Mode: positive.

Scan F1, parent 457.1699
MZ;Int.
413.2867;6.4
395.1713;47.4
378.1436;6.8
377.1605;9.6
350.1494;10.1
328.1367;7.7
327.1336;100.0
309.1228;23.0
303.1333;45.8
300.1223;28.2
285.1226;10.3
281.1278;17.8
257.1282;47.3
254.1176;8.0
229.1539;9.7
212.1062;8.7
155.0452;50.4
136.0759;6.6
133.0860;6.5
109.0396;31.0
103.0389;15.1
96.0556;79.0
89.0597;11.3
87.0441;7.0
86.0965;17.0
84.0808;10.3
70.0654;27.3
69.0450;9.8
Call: Fragments with one fitting formula: 155.0452 C6H7N2O3+, 136.0759 C8H10NO+, 109.0396 C5H5N2O+, 103.0389 C4H7O3+, 96.0556 C4H6N3+, 89.0597 C4H9O2+, 87.0441 C4H7O2+, 86.0965 C5H12N+, 84.0808 C5H10N+, 70.0654 C4H8N+, 69.0450 C3H5N2+. It comes off at 2.9 min.

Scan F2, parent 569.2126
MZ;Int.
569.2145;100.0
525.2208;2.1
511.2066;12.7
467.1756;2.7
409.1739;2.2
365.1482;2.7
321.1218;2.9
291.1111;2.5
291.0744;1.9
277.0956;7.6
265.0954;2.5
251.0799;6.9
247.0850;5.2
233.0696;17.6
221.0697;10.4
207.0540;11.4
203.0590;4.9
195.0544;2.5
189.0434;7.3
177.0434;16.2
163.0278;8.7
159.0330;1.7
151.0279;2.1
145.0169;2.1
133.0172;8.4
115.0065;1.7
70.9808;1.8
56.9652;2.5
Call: Not annotated. It comes off at 2.9 min.

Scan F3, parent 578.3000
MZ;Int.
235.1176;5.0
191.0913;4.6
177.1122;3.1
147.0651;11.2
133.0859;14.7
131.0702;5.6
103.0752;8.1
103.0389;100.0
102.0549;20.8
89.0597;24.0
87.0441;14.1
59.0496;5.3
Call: Fragments with one fitting formula: 103.0389 C4H7O3+, 102.0549 C4H8NO2+, 89.0597 C4H9O2+, 87.0441 C4H7O2+, 59.0496 C3H7O+. Formula candidates: C27H48NO10S+ 0.39. It comes off at 2.9 min.

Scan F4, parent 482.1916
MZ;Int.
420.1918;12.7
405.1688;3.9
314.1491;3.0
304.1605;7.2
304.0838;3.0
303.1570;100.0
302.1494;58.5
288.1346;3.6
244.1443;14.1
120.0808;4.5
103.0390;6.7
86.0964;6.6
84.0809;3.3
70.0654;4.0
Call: Fragments with one fitting formula: 103.0390 C4H7O3+, 86.0964 C5H12N+. Formula candidates: C25H28N3O7+ 0.42. It comes off at 2.9 min.

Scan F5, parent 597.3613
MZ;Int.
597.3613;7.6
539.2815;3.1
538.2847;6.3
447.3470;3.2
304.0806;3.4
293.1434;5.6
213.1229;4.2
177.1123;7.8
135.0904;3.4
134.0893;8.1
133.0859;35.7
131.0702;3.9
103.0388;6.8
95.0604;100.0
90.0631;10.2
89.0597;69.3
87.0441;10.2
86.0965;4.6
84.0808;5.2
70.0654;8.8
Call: Fragments with one fitting formula: 103.0388 C4H7O3+, 95.0604 C5H7N2+, 89.0597 C4H9O2+, 87.0441 C4H7O2+, 84.0808 C5H10N+, 70.0654 C4H8N+. Formula candidates: C28H49N6O8+ 0.10. It comes off at 2.9 min.

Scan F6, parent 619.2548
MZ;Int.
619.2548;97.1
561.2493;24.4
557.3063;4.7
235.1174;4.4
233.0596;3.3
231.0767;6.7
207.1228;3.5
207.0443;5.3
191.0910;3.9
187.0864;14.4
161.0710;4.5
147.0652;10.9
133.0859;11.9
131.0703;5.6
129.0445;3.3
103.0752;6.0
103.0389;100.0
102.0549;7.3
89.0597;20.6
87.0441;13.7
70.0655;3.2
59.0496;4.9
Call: Fragments with one fitting formula: 103.0389 C4H7O3+, 102.0549 C4H8NO2+, 89.0597 C4H9O2+, 87.0441 C4H7O2+. Formula candidates: C23H43N2O17+ 0.39. It comes off at 3.0 min.

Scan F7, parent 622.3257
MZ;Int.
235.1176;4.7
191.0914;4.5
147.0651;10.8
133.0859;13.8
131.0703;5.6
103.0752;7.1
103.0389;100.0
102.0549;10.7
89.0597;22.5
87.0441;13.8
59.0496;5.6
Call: Fragments with one fitting formula: 103.0389 C4H7O3+, 102.0549 C4H8NO2+, 89.0597 C4H9O2+, 87.0441 C4H7O2+, 59.0496 C3H7O+. It comes off at 3.0 min.

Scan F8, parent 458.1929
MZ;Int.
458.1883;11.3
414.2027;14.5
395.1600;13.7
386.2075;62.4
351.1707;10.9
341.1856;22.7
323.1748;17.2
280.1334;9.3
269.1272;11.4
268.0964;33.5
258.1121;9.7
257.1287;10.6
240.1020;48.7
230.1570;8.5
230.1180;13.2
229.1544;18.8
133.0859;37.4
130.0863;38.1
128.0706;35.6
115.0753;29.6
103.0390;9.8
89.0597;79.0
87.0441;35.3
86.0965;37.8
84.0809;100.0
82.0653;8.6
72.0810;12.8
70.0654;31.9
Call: Neutral losses: CO2 to 414.2027. Formula candidates: C23H28N3O7+ 0.54. Top candidate: [M+H]+ of C23H27N3O7. Under C23H28N3O7+: fragments: 414.2027 C22H28N3O5+, 395.1600 C22H23N2O5+, 386.2075 C21H28N3O4+, 351.1707 C21H23N2O3+, 341.1856 C20H25N2O3+, 323.1748 C20H23N2O2+, 280.1334 C18H18NO2+, 269.1272 C16H17N2O2+, 268.0964 C16H14NO3+, 258.1121 C15H16NO3+, 257.1287 C15H17N2O2+, 240.1020 C15H14NO2+, 230.1180 C14H16NO2+, 229.1544 C11H21N2O3+, 130.0863 C6H12NO2+, 128.0706 C6H10NO2+, 115.0753 C6H11O2+, 103.0390 C4H7O3+, 89.0597 C4H9O2+, 87.0441 C4H7O2+, 86.0965 C5H12N+, 84.0809 C5H10N+, 82.0653 C5H8N+, 72.0810 C4H10N+, 70.0654 C4H8N+. It comes off at 3.1 min.

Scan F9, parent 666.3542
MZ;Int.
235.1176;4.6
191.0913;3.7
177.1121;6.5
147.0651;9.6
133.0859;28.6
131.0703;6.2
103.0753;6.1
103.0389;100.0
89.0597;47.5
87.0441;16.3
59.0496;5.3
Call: Fragments with one fitting formula: 103.0389 C4H7O3+, 89.0597 C4H9O2+, 87.0441 C4H7O2+, 59.0496 C3H7O+. Formula candidates: C27H56NO17+ 0.31. It comes off at 3.1 min.

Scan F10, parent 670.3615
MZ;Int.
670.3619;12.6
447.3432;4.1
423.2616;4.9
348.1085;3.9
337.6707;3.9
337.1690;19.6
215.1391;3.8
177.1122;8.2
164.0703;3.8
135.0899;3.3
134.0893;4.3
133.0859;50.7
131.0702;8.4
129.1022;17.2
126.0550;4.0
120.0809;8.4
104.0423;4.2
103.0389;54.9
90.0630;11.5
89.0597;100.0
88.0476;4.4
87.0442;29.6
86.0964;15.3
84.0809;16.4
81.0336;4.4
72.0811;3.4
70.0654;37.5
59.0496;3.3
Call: Fragments with one fitting formula: 129.1022 C6H13N2O+, 120.0809 C8H10N+, 103.0389 C4H7O3+, 89.0597 C4H9O2+, 87.0442 C4H7O2+, 86.0964 C5H12N+, 84.0809 C5H10N+, 70.0654 C4H8N+. It comes off at 3.1 min.

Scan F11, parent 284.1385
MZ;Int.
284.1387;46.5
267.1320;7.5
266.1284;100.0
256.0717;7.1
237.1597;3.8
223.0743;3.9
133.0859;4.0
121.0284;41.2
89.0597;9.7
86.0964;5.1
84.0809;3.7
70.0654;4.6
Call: Ion formula probably C16H18N3O2+. Estimated probability 0.68. It comes off at 3.1 min.
Assigned peaks: m/z 70.0654 C4H8N+; m/z 86.0964 C5H12N+ (loss of C11H6N2O2); m/z 121.0284 C7H5O2+ (loss of C9H13N3); m/z 266.1284 C16H16N3O+ (loss of H2O); m/z 284.1387 C16H18N3O2+ (precursor)

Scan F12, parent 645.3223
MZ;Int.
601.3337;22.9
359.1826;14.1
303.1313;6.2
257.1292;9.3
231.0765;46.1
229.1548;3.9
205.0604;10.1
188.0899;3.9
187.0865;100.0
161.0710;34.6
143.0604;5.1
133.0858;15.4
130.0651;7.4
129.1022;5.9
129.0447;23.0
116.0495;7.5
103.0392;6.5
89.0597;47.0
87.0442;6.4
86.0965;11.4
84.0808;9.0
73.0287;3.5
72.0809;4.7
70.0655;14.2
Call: Neutral losses: CO2 to 601.3337. Fragments with one fitting formula: 143.0604 C9H7N2+, 130.0651 C9H8N+, 129.1022 C6H13N2O+, 129.0447 C8H5N2+, 116.0495 C8H6N+, 103.0392 C4H7O3+, 89.0597 C4H9O2+, 87.0442 C4H7O2+, 86.0965 C5H12N+, 84.0808 C5H10N+, 70.0655 C4H8N+. Formula candidates: C30H49N2O13+ 0.17. It comes off at 3.2 min.

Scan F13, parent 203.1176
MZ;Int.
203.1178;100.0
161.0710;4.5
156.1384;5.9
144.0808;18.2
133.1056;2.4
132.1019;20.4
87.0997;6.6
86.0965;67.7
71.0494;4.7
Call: Likely formula C12H14N2O ([M+H]+, ion C12H15N2O+). It comes off at 3.2 min.

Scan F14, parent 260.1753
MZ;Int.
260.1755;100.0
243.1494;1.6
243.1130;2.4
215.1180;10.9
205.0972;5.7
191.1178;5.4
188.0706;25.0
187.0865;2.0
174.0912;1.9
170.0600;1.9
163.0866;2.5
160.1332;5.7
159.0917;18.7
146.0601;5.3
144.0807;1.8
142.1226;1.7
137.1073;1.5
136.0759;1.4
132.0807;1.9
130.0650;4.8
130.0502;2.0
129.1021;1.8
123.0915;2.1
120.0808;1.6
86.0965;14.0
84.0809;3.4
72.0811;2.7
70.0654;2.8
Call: Neutral losses: C2H7N to 215.1180. Fragments with one fitting formula: 159.0917 C10H11N2+, 144.0807 C10H10N+, 137.1073 C8H13N2+, 136.0759 C8H10NO+, 132.0807 C9H10N+, 130.0650 C9H8N+, 123.0915 C7H11N2+, 120.0808 C8H10N+, 86.0965 C5H12N+, 84.0809 C5H10N+, 72.0811 C4H10N+, 70.0654 C4H8N+. It comes off at 3.3 min.

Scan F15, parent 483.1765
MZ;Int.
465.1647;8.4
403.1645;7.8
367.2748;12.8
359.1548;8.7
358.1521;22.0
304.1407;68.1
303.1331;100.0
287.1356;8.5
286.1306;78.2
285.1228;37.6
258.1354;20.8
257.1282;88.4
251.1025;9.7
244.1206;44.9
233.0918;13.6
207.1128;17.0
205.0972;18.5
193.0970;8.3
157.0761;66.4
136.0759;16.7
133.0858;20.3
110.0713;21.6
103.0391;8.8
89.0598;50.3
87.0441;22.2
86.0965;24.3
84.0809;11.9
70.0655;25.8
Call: Formula candidates: C25H27N2O8+ 0.58. Top candidate: [M+H]+ of C25H26N2O8. Under C25H27N2O8+: fragments: 465.1647 C25H25N2O7+, 403.1645 C24H23N2O4+, 303.1331 C16H19N2O4+, 285.1228 C16H17N2O3+, 257.1282 C15H17N2O2+, 251.1025 C12H15N2O4+, 233.0918 C12H13N2O3+, 207.1128 C11H15N2O2+, 205.0972 C11H13N2O2+, 193.0970 C10H13N2O2+, 157.0761 C10H9N2+, 136.0759 C8H10NO+, 103.0391 C4H7O3+, 89.0598 C4H9O2+, 87.0441 C4H7O2+, 86.0965 C5H12N+, 84.0809 C5H10N+, 70.0655 C4H8N+. It comes off at 3.3 min.

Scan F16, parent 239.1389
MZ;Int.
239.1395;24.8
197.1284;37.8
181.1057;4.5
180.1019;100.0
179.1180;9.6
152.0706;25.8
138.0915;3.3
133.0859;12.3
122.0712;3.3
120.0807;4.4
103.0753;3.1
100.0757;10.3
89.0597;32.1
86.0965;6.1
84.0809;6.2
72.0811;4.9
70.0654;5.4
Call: Likely formula C12H18N2O3 ([M+H]+, ion C12H19N2O3+). Estimated probability 0.83. It comes off at 3.3 min.
Assigned peaks: m/z 70.0654 C4H8N+ (loss of C8H11NO3); m/z 72.0811 C4H10N+ (loss of C8H9NO3); m/z 84.0809 C5H10N+ (loss of C7H9NO3); m/z 86.0965 C5H12N+ (loss of C7H7NO3); m/z 100.0757 C5H10NO+ (loss of C7H9NO2); m/z 120.0807 C8H10N+ (loss of C4H9NO3); m/z 152.0706 C8H10NO2+ (loss of C4H9NO); m/z 179.1180 C10H15N2O+ (loss of C2H4O2); m/z 180.1019 C10H14NO2+ (loss of C2H5NO); m/z 197.1284 C10H17N2O2+ (loss of C2H2O); m/z 239.1395 C12H19N2O3+ (precursor)
Candidates for C12H18N2O3 [M+H]+, with the chance of each: N-(5-acetamidopentyl)furan-2-carboxamide, CC(=O)NCCCCCNC(=O)c1ccco1 (in silico), p=0.11; not listed, p=0.89

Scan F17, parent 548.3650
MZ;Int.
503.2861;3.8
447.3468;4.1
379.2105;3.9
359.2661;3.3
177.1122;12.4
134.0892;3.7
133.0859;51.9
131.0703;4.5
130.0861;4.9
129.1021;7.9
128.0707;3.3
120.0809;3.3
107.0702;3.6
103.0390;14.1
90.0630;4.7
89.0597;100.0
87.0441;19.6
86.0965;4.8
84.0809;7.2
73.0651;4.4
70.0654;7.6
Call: Ion formula probably C24H54NO12+. Estimated probability 0.66. It comes off at 3.3 min.
Assigned peaks: m/z 70.0654 C4H8N+; m/z 73.0651 C4H9O+; m/z 84.0809 C5H10N+; m/z 86.0965 C5H12N+; m/z 87.0441 C4H7O2+; m/z 89.0597 C4H9O2+; m/z 103.0390 C4H7O3+; m/z 130.0861 C6H12NO2+; m/z 131.0703 C6H11O3+; m/z 177.1122 C8H17O4+

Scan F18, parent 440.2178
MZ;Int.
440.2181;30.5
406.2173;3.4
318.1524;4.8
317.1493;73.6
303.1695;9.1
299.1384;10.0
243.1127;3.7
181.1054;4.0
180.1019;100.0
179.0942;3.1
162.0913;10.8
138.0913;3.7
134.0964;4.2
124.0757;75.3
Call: Formula candidates: C24H30N3O5+ 0.73. Top candidate: [M+H]+ of C24H29N3O5. Under C24H30N3O5+: main product ions: 317.1493 C17H21N2O4+, 303.1695 C17H23N2O3+, 299.1384 C17H19N2O3+, 180.1019 C10H14NO2+, 162.0913 C10H12NO+, 134.0964 C9H12N+, 124.0757 C7H10NO+. It comes off at 3.3 min.

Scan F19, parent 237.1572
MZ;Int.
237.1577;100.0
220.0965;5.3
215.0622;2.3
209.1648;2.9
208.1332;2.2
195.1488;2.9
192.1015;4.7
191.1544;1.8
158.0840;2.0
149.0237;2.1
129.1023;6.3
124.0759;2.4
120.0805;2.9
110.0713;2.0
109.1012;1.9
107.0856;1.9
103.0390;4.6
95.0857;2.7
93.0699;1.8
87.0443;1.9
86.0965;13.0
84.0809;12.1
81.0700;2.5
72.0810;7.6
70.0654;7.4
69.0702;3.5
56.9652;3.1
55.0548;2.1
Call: Fragments with one fitting formula: 129.1023 C6H13N2O+, 109.1012 C8H13+, 95.0857 C7H11+, 87.0443 C4H7O2+, 86.0965 C5H12N+, 84.0809 C5H10N+, 81.0700 C6H9+, 72.0810 C4H10N+, 70.0654 C4H8N+, 69.0702 C5H9+, 55.0548 C4H7+. It comes off at 3.3 min.

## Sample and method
Organism or sample type: Homo sapiens
Mass spectrometer: Q Exactive
Study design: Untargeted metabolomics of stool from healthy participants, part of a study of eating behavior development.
Method: C18 RP-UHPLC, Q Exactive, positive mode
Clinical group: healthy
Material: stool
Extract: ethanol-water (9:1)
Study: SEED Group - Eating behavior development in infants
Keywords: Metabolomics
MassIVE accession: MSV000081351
